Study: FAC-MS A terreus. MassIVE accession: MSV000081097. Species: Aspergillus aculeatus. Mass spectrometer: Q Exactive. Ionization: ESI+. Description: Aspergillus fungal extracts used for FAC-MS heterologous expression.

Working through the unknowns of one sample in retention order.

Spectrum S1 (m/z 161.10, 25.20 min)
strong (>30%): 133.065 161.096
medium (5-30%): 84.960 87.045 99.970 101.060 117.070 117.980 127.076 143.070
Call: No confident formula. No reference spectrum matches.

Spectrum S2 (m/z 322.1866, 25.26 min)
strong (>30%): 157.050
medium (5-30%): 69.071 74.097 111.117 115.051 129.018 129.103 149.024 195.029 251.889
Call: Low-mass fragments fit 129.103 C6H13N2O+, 115.051 C4H7N2O2+, 111.117 C8H15+, 74.097 C4H12N+, 69.071 C5H9+. No confident formula. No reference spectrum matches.

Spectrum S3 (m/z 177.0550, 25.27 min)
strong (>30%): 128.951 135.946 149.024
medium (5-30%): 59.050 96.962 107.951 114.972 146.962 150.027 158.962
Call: Low-mass fragments fit 59.050 C3H7O+. No confident formula. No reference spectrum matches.

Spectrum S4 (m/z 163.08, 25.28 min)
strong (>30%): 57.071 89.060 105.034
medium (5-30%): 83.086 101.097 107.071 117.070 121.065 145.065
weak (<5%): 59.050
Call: Low-mass fragments fit 101.097 C6H13O+, 89.060 C4H9O2+, 83.086 C6H11+, 57.071 C4H9+. Commonly read as 89.060 (polyethylene glycol unit), though other structures fit. No confident formula. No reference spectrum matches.

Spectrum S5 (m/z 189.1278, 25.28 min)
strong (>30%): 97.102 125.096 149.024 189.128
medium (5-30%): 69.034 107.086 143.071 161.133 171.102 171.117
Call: Low-mass fragments fit 171.117 C13H15+, 161.133 C12H17+, 107.086 C8H11+, 97.102 C7H13+, 69.034 C4H5O+. No confident formula. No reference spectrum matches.

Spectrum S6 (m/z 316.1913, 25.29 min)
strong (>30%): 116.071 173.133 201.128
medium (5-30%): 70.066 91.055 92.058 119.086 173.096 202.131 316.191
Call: Low-mass fragments fit 119.086 C9H11+, 116.071 C5H10NO2+, 91.055 C7H7+, 70.066 C4H8N+. Commonly read as 91.055 (benzyl or tropylium), 70.066 (proline immonium), though other structures fit. No confident formula. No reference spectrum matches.

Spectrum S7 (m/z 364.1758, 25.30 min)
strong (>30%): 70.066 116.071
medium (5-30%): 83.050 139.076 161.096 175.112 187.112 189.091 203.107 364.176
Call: Low-mass fragments fit 116.071 C5H10NO2+, 83.050 C5H7O+, 70.066 C4H8N+. Commonly read as 70.066 (proline immonium), though other structures fit. No confident formula. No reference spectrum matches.

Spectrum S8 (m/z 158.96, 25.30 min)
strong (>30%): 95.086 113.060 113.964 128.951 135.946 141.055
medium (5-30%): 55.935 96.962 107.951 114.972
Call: No confident formula. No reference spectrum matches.
